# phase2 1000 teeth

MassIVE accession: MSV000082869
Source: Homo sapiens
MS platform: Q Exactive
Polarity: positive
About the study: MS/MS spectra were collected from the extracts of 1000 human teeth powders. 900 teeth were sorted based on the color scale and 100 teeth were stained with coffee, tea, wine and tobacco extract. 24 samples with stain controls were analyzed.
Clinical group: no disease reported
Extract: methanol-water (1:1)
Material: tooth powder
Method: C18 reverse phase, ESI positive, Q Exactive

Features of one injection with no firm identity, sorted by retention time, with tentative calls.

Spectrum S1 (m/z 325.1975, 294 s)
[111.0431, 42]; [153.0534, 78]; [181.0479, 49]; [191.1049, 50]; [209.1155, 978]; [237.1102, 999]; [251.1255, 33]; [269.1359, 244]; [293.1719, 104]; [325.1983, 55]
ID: Ion C18H29O5+, likely [M+H]+ of C18H28O5; structure open. Estimated probability 0.84.
Assigned peaks: 111.0431 = C6H7O2+ | 153.0534 = C8H9O3+ | 181.0479 = C9H9O4+ | 191.1049 = C12H15O2+ | 209.1155 = C12H17O3+ | 237.1102 = C13H17O4+ loss of C5H12O | 269.1359 = C14H21O5+ loss of C4H8 | 293.1719 = C17H25O4+ loss of CH4O | 325.1983 = precursor

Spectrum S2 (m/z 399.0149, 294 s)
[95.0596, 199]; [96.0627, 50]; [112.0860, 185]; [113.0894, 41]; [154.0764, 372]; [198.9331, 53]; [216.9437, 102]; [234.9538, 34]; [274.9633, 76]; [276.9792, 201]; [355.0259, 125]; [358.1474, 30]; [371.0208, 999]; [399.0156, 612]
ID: Mass differences fit CO to 371.0208, CO2 to 355.0259. By mass alone: 112.0860 C5H10N3+, 95.0596 C5H7N2+. Ranked ion formulas (unconfirmed): C15H16BrN2O6+ (77% of fragment height).

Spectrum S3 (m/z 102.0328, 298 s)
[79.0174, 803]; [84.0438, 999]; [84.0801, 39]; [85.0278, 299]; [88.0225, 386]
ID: No annotation.

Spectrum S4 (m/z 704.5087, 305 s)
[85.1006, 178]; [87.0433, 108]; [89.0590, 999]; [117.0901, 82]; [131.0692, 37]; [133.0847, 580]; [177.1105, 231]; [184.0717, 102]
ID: [M+NH4]+ of C34H70O13; a weak lead is CCCCCCCCCCOCCOCCOCCOCCOCCOCCOCCOCCOCCOCCOCCOCCO or something close to it. Likely class: Organooxygen compounds. Estimated probability 0.53.
Structure candidates for C34H70O13 [M+NH4]+, most likely first: 0.53 CCCCCCCCCCOCCOCCOCCOCCOCCOCCOCCOCCOCCOCCOCCOCCO | 0.47 something else
Assigned peaks: 85.1006 = C6H13+ | 87.0433 = C4H7O2+ | 89.0590 = C4H9O2+ | 117.0901 = C6H13O2+ | 133.0847 = C6H13O3+ | 177.1105 = C8H17O4+ | 184.0717 = C9H12O4+•

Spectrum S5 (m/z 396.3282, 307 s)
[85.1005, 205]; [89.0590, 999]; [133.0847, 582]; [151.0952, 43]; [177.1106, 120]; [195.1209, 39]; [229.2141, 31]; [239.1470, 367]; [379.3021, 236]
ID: [M+NH4]+ of C20H42O6; a weak lead is 2-[2-[2-[2-(2-decoxyethoxy)ethoxy]ethoxy]ethoxy]ethanol, CCCCCCCCCCOCCOCCOCCOCCOCCO or something close to it. Likely class: Organooxygen compounds. Estimated probability 0.51.
Structure candidates for C20H42O6 [M+NH4]+, most likely first: 0.51 2-[2-[2-[2-(2-decoxyethoxy)ethoxy]ethoxy]ethoxy]ethanol, CCCCCCCCCCOCCOCCOCCOCCOCCO | 0.06 CCCCC(C)CCCCOCCOCCOCCOCCOCCO | 0.05 CCCCCCC(C)CCOCCOCCOCCOCCOCCO | 0.04 CC(C)CCCCCCCOCCOCCOCCOCCOCCO | 0.04 CCCCCC(C)CCCOCCOCCOCCOCCOCCO | 0.30 something else
Assigned peaks: 85.1005 = C6H13+ | 89.0590 = C4H9O2+ | 133.0847 = C6H13O3+ | 151.0952 = C6H15O4+ | 177.1106 = C8H17O4+ | 239.1470 = C10H23O6+ | 379.3021 = C20H43O6+ loss of NH3

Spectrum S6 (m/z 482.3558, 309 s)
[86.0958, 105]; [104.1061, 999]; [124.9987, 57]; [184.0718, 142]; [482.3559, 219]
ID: Probably LPC O-16:0, C24H52NO6P, as [M+H]+. Estimated probability 0.84.
Assigned peaks: 86.0958 = C5H12N+ | 104.1061 = C5H14NO+ | 124.9987 = C2H6O4P+ | 184.0718 = C5H15NO4P+ | 482.3559 = precursor

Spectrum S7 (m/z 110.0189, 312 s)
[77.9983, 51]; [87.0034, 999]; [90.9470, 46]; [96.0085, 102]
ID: Reads as magnesium adduct ion (MgC2H4N3O+). Estimated probability 0.92.

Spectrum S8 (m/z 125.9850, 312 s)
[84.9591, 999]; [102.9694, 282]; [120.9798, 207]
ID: Reads as calcium adduct ion (CaC3H4NO2+). Estimated probability 0.65.

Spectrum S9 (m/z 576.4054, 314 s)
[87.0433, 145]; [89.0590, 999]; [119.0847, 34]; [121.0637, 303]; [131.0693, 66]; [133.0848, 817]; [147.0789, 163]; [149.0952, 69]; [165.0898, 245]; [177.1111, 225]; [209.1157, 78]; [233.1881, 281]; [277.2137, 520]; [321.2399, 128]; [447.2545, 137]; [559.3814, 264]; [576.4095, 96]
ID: [M+NH4]+ of C30H54O9; best candidate, uncertain: Anapoe-X-114, CC(C)(C)CC(C)(C)c1ccc(OCCOCCOCCOCCOCCOCCOCCOCCO)cc1. Estimated probability 0.53.
Structure candidates for C30H54O9 [M+NH4]+, most likely first: 0.53 Anapoe-X-114, CC(C)(C)CC(C)(C)c1ccc(OCCOCCOCCOCCOCCOCCOCCOCCO)cc1 | 0.11 CCCCCCCCc1ccc(OCCOCCOCCOCCOCCOCCOCCOCCO)cc1 | 0.36 something else
Assigned peaks: 87.0433 = C4H7O2+ | 89.0590 = C4H9O2+ | 121.0637 = C8H9O+ | 131.0693 = C6H11O3+ | 133.0848 = C6H13O3+ | 147.0789 = C10H11O+ | 149.0952 = C10H13O+ | 165.0898 = C10H13O2+ | 177.1111 = C8H17O4+ | 209.1157 = C12H17O3+ | 233.1881 = C16H25O+ | 277.2137 = C18H29O2+ | 447.2545 = C22H39O9+ | 576.4095 = precursor

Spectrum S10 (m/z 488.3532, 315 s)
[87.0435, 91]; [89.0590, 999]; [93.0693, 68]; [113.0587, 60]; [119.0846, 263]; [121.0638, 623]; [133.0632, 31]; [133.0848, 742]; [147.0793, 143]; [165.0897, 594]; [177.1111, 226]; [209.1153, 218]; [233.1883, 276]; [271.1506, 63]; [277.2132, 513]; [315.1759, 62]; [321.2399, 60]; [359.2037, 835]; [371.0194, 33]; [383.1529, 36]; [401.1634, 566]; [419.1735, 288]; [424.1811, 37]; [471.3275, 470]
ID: [M+NH4]+ of C26H46O7, probably CC(C)(C)CC(C)(C)c1ccc(OCCOCCOCCOCCOCCOCCO)cc1. Likely class: Benzene and substituted derivatives. Estimated probability 0.74.
Structure candidates for C26H46O7 [M+NH4]+, most likely first: 0.74 CC(C)(C)CC(C)(C)c1ccc(OCCOCCOCCOCCOCCOCCO)cc1 | 0.26 something else
Assigned peaks: 87.0435 = C4H7O2+ | 93.0693 = C7H9+ | 113.0587 = C6H9O2+ | 119.0846 = C9H11+ | 121.0638 = C8H9O+ | 147.0793 = C10H11O+ | 165.0897 = C10H13O2+ | 209.1153 = C12H17O3+ | 233.1883 = C16H25O+ | 359.2037 = C18H31O7+ | 471.3275 = C26H47O7+ loss of NH3

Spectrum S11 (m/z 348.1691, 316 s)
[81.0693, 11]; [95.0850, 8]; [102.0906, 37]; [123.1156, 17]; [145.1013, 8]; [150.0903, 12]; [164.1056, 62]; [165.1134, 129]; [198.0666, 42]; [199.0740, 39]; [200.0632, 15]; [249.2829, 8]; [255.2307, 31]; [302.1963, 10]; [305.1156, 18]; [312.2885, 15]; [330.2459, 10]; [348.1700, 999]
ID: By mass alone: 164.1056 C10H14NO+, 150.0903 C9H12NO+, 123.1156 C9H15+, 102.0906 C5H12NO+, 95.0850 C7H11+, 81.0693 C6H9+. Ranked ion formulas (unconfirmed): C19H27NO3P+ (69% of fragment height); C20H27ClNO2+ (69% of fragment height).

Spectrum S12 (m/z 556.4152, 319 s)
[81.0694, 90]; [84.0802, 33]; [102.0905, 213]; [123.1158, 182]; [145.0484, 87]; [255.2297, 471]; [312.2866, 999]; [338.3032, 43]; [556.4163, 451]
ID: Ion C31H58NO7+, likely [M+H]+ of C31H57NO7; structure open. Estimated probability 0.80.
Structure candidates for C31H57NO7 [M+H]+, most likely first: 0.18 CCCCCCCCCCCCCC(=O)OCCN1C(C)(C)CC(OC(=O)CCC(=O)OCCO)CC1(C)C (in silico) | 0.82 something else
Assigned peaks: 81.0694 = C6H9+ | 102.0905 = C5H12NO+ | 123.1158 = C9H15+ | 145.0484 = C6H9O4+ | 255.2297 = C16H31O2+ | 312.2866 = C19H38NO2+ | 338.3032 = C21H40NO2+ | 556.4163 = precursor

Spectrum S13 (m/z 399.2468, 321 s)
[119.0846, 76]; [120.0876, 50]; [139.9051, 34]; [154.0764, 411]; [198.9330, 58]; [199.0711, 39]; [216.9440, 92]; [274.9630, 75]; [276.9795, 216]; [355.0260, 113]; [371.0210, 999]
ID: Ion formula probably C18H40O7P+. Some main peaks are unassigned, so the spectrum may be mixed.

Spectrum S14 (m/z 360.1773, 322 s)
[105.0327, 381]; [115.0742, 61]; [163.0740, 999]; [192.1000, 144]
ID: [M+NH4]+ of C20H22O5; best candidate, uncertain: Di(propylene glycol) dibenzoate, CC(COCC(C)OC(=O)c1ccccc1)OC(=O)c1ccccc1. Likely class: Benzene and substituted derivatives. Estimated probability 0.60.
Structure candidates for C20H22O5 [M+NH4]+, most likely first: 0.60 Di(propylene glycol) dibenzoate, CC(COCC(C)OC(=O)c1ccccc1)OC(=O)c1ccccc1 | 0.14 2-(2-benzoyloxypropoxy)propyl benzoate, CC(COC(=O)c1ccccc1)OCC(C)OC(=O)c1ccccc1 | 0.06 2-(1-benzoyloxypropan-2-yloxy)propyl benzoate, CC(COC(=O)c1ccccc1)OC(C)COC(=O)c1ccccc1 | 0.04 3-(3-benzoyloxypropoxy)propyl benzoate, O=C(OCCCOCCCOC(=O)c1ccccc1)c1ccccc1 | 0.16 something else
Assigned peaks: 105.0327 = C7H5O+ | 115.0742 = C6H11O2+ | 163.0740 = C10H11O2+ | 192.1000 = C11H14NO2+

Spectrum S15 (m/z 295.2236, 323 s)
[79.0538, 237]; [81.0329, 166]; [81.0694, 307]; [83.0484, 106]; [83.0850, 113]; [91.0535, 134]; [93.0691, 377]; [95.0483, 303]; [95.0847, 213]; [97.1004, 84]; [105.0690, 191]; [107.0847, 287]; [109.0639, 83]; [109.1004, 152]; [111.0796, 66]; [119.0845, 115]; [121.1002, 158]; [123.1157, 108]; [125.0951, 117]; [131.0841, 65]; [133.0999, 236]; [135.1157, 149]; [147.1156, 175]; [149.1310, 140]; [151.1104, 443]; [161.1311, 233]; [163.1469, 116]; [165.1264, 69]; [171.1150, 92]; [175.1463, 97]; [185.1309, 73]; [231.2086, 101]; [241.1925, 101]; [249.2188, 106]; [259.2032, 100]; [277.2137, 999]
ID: Tentatively the lipid FA 18:3;O (C18H30O3, [M+H]+). Estimated probability 0.55.
Assigned peaks: 79.0538 = C6H7+ | 81.0329 = C5H5O+ | 81.0694 = C6H9+ | 83.0484 = C5H7O+ | 83.0850 = C6H11+ | 91.0535 = C7H7+ | 93.0691 = C7H9+ | 95.0483 = C6H7O+ | 95.0847 = C7H11+ | 97.1004 = C7H13+ | 105.0690 = C8H9+ | 107.0847 = C8H11+ | 109.0639 = C7H9O+ | 109.1004 = C8H13+ | 111.0796 = C7H11O+ | 119.0845 = C9H11+ | 121.1002 = C9H13+ | 123.1157 = C9H15+ | 125.0951 = C8H13O+ | 131.0841 = C10H11+ | 133.0999 = C10H13+ | 135.1157 = C10H15+ | 147.1156 = C11H15+ | 149.1310 = C11H17+ | 151.1104 = C10H15O+ | 161.1311 = C12H17+ | 163.1469 = C12H19+ | 165.1264 = C11H17O+ | 175.1463 = C13H19+ | 231.2086 = C17H27+ loss of CH2O2 + H2O | 241.1925 = C18H25+ loss of 3 H2O | 249.2188 = C17H29O+ loss of CH2O2 | 259.2032 = C18H27O+ loss of 2 H2O | 277.2137 = C18H29O2+ loss of H2O

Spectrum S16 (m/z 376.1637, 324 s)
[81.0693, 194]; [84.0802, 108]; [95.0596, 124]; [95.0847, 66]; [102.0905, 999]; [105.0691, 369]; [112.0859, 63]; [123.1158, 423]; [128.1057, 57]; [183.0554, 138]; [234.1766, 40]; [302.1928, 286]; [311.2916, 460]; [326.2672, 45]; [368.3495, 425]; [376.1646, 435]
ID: Ion C21H27ClNO3+, likely [M+H]+ of C21H26ClNO3; structure open. A better scan would help confirm this. Estimated probability 0.80.
Assigned peaks: 81.0693 = C6H9+ | 84.0802 = C5H10N+ | 95.0847 = C7H11+ | 102.0905 = C5H12NO+ | 105.0691 = C8H9+ | 123.1158 = C9H15+ | 128.1057 = C7H14NO+ | 183.0554 = C10H12ClO+ | 376.1646 = precursor
